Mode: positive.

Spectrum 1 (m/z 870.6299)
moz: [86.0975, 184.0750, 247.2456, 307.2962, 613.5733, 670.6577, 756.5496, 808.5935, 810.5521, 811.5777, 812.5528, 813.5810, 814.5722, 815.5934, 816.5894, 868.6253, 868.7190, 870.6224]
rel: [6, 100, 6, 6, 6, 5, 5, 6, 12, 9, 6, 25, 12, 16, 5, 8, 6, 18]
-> Ion formula probably C52H89NO7P+. This scan alone may not settle the call. (p = 0.64). RT 9.7 min.
Fragment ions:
  816.5894 C48H83NO7P+ (C4H6 lost)
  815.5934 C49H84O7P+ (C3H5N lost)
  814.5722 C48H81NO7P+ (C4H8 lost)
  813.5810 C49H82O7P+ (C3H7N lost)
  812.5528 C48H79NO7P+ (C4H10 lost)
  808.5935 C50H83NO5P+ (C2H6O2 lost)
  307.2962 C21H39O+
  86.0975 C5H12N+

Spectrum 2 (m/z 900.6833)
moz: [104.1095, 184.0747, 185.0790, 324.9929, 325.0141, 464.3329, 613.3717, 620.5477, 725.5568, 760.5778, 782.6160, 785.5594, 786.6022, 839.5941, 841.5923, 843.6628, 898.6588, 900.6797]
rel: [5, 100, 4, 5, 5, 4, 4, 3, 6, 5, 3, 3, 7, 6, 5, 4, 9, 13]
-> Ion formula probably C54H95NO7P+. This scan alone may not settle the call. (p = 0.72). RT 9.7 min.

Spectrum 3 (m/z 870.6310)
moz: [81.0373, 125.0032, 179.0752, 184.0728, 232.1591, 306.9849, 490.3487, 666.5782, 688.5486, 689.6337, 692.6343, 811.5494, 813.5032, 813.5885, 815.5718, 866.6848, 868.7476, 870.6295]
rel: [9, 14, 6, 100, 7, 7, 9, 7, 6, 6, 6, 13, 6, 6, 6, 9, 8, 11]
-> Ion formula probably C52H89NO7P+. This scan alone may not settle the call. (p = 0.69). RT 9.7 min.

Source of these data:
Organism: Homo sapiens
Instrument: maXis
Sample metadata: blank injection
Method: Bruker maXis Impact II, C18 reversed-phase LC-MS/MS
Extract: ethyl acetate and methanol
Clinical group: cystic fibrosis
Material: sputum
Study: Longitudinal CF Sputum Samples
MassIVE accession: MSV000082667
